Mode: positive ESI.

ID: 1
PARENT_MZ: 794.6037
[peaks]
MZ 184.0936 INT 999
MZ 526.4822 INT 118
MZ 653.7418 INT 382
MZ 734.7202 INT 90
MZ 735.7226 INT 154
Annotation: Ion formula probably C46H85NO7P+. Observed at 59.8 min.

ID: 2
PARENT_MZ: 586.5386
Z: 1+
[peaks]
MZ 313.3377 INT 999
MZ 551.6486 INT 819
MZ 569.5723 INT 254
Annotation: The ion is C35H72NO5+. This scan alone may not settle the call. Some main peaks are unassigned, so the spectrum may be mixed. Observed at 60.8 min.

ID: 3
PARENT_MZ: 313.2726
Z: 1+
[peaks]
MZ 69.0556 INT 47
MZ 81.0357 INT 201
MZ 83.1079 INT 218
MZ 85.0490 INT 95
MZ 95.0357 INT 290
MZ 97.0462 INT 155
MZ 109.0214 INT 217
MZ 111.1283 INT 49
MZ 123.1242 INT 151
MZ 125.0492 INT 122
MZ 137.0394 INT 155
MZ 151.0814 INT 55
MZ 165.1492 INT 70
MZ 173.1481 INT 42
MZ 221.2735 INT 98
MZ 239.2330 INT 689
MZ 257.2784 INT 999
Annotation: The ion is C19H37O3+. This scan alone may not settle the call. Some main peaks are unassigned, so the spectrum may be mixed. Observed at 60.8 min.

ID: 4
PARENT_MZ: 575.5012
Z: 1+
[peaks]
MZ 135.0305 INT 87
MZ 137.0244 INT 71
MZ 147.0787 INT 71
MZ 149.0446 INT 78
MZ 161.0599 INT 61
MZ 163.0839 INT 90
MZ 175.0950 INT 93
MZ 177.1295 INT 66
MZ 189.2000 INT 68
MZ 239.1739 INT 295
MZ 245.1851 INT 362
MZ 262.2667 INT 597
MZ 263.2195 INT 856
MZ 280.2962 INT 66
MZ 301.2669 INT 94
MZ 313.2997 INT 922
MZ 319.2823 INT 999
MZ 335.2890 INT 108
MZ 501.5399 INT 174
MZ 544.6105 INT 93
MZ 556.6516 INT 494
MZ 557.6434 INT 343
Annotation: The ion is C37H67O4+. This scan alone may not settle the call. Some main peaks are unassigned, so the spectrum may be mixed. Observed at 59.1 min.

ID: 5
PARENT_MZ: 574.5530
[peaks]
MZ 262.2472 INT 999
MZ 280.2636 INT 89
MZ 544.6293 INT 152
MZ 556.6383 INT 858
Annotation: Ion formula probably C38H72NO2+. Some main peaks are unassigned, so the spectrum may be mixed. Observed at 59.2 min.

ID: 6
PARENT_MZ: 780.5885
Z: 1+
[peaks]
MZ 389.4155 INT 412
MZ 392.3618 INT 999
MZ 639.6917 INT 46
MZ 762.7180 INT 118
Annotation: Ion formula probably C45H83NO7P+. Observed at 60.6 min.

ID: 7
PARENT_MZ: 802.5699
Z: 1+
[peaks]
MZ 95.0852 INT 68 <C7H11+>
MZ 109.1009 INT 51 <C8H13+>
MZ 120.9660 INT 541
MZ 121.1011 INT 59 <C9H13+>
MZ 135.1168 INT 63 <C10H15+>
MZ 145.9977 INT 123 <C2H6NNaO3P+>
MZ 164.0082 INT 824 <C2H8NNaO4P+>
MZ 176.9920 INT 61 <C3H7NaO5P+>
MZ 184.0731 INT 949
MZ 185.0768 INT 187
MZ 186.0775 INT 119
MZ 198.0888 INT 106
MZ 307.2992 INT 336 <C21H39O+>
MZ 414.2746 INT 76
MZ 427.2574 INT 46 <C21H41NaO5P+>
MZ 445.2689 INT 113
MZ 491.2532 INT 459 <C25H41NaO6P+>
MZ 639.5709 INT 201
MZ 661.5521 INT 693 <C43H74NaO3+>
MZ 679.5641 INT 104
MZ 759.5288 INT 999 <C43H77NaO7P+ (C2H5N lost)>
MZ 802.5696 INT 110 <precursor>
Annotation: Ion formula probably C45H82NNaO7P+. Observed at 60.5 min.

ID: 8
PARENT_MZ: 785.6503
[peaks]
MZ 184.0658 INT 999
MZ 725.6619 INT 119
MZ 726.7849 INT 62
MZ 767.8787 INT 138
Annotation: Ion formula probably C45H90N2O6P+. Observed at 60.1 min.

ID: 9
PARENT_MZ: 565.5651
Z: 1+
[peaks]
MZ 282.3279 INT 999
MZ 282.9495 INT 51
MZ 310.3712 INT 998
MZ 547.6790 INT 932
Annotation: The ion is C36H73N2O2+. This scan alone may not settle the call. Some main peaks are unassigned, so the spectrum may be mixed. Observed at 60.1 min.

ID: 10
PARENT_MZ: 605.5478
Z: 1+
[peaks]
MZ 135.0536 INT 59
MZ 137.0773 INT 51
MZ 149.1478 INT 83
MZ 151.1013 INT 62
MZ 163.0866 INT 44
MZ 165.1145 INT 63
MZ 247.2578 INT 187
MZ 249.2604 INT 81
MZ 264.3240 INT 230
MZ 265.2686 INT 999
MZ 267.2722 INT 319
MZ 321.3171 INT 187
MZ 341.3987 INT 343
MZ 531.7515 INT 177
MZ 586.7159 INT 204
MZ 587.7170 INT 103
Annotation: The ion is C39H73O4+. This scan alone may not settle the call. Some main peaks are unassigned, so the spectrum may be mixed. Observed at 59.9 min.

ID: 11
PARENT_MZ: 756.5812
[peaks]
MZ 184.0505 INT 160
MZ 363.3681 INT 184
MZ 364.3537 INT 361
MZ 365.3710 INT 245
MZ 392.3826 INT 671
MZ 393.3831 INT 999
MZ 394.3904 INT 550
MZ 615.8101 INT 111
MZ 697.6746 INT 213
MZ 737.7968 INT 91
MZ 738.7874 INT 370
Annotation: Ion formula probably C43H81NO7P+. The selected precursor is its M+2 isotope peak. Observed at 59.5 min.

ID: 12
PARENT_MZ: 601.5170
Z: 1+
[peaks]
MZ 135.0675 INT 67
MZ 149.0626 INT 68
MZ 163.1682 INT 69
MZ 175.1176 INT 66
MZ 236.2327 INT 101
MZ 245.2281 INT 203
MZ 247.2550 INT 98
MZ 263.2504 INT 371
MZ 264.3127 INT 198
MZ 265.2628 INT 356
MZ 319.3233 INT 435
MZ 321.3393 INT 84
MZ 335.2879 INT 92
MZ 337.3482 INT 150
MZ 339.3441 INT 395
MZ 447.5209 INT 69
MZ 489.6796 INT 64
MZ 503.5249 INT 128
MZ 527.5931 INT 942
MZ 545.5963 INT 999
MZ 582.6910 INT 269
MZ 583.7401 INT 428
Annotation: Ion formula probably C39H69O4+. Some main peaks are unassigned, so the spectrum may be mixed. Observed at 59.6 min.

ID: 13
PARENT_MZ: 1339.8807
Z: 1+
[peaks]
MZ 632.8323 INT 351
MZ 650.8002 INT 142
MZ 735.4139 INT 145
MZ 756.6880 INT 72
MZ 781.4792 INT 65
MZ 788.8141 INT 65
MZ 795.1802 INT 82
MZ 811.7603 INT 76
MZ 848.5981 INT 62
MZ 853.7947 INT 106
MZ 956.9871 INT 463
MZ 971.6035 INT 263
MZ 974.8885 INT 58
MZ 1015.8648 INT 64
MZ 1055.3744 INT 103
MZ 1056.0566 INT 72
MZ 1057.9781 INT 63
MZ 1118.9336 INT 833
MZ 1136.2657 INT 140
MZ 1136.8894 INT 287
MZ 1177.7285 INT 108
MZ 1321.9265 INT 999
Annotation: Ion formula probably C68H127N2O23+. Another ion of the same compound would help confirm this. Some main peaks are unassigned, so the spectrum may be mixed. Observed at 60.3 min.

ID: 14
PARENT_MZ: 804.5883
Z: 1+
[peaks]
MZ 184.0101 INT 140
MZ 385.3084 INT 313 <C26H41O2+>
MZ 420.3702 INT 999
MZ 760.6696 INT 298
MZ 761.6492 INT 103
MZ 786.7134 INT 136
Annotation: The ion is C47H83NO7P+. Likely class: Glycerophospholipids. This scan alone may not settle the call. Observed at 60.7 min.

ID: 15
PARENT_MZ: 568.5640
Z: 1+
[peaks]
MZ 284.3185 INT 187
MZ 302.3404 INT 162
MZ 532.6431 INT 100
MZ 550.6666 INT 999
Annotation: Ion formula probably C36H74NO3+. Some main peaks are unassigned, so the spectrum may be mixed. Observed at 60.4 min.

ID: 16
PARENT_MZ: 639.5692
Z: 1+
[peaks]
MZ 91.0539 INT 105 <C7H7+>
MZ 93.0695 INT 227 <C7H9+>
MZ 95.0852 INT 323 <C7H11+>
MZ 97.0644 INT 189 <C6H9O+>
MZ 97.1009 INT 121 <C7H13+>
MZ 105.0696 INT 102 <C8H9+>
MZ 107.0854 INT 148 <C8H11+>
MZ 109.1009 INT 203 <C8H13+>
MZ 111.1168 INT 45 <C8H15+>
MZ 119.0855 INT 102 <C9H11+>
MZ 121.1010 INT 271 <C9H13+>
MZ 123.1167 INT 97 <C9H15+>
MZ 131.0853 INT 63 <C10H11+>
MZ 133.1012 INT 72 <C10H13+>
MZ 135.1167 INT 199 <C10H15+>
MZ 145.1009 INT 62 <C11H13+>
MZ 147.1169 INT 52 <C11H15+>
MZ 149.1324 INT 77 <C11H17+>
MZ 307.2992 INT 999 <C21H39O+>
MZ 313.2524 INT 93 <C22H33O+>
MZ 621.5595 INT 107 <C43H73O2+ (H2O lost)>
MZ 639.5706 INT 340 <precursor>
Annotation: Ion formula probably C43H75O3+. Observed at 60.4 min.

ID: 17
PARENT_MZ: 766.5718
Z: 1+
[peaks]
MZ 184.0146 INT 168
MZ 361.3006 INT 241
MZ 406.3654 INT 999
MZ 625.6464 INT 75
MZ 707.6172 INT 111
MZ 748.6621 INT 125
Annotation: The ion is C44H81NO7P+. This scan alone may not settle the call. Observed at 59.9 min.

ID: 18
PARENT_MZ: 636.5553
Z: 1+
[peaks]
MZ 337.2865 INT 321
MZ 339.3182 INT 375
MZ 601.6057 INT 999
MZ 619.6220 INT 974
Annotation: The ion is C39H74NO5+. This scan alone may not settle the call. Some main peaks are unassigned, so the spectrum may be mixed. Observed at 59.4 min.

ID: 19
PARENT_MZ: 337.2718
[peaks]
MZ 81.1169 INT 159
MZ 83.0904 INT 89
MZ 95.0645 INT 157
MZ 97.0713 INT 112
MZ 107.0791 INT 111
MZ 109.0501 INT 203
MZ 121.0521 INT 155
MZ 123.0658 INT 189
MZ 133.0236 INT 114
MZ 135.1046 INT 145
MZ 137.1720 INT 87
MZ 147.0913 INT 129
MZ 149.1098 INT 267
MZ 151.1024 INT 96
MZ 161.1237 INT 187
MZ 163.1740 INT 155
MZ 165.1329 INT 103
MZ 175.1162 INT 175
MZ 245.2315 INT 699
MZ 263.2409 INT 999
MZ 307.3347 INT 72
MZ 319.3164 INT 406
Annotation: The ion is C21H37O3+. This scan alone may not settle the call. Some main peaks are unassigned, so the spectrum may be mixed. Observed at 59.2 min.

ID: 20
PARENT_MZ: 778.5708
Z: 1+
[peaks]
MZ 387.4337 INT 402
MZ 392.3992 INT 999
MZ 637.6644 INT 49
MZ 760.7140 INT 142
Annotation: The ion is C45H81NO7P+. This scan alone may not settle the call. Observed at 59.7 min.

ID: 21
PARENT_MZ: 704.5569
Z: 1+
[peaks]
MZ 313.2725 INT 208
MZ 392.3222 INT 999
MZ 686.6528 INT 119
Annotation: Ion formula probably C39H79NO7P+. This scan alone may not settle the call. Observed at 60.5 min.

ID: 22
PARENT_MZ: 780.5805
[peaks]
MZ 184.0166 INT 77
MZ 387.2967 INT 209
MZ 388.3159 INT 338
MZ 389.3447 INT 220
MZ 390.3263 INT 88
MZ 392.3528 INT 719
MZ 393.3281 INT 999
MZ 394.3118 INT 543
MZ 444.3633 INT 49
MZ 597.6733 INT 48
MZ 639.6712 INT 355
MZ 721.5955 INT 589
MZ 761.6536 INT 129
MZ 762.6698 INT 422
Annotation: Ion formula probably C45H81NO7P+. The selected precursor is its M+2 isotope peak. Observed at 59.5 min.

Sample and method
Source: Papio anubis
Instrument: LTQ Orbitrap Velos (Thermo Scientific)
Sample metadata: material: fetal cardiac tissue
Title: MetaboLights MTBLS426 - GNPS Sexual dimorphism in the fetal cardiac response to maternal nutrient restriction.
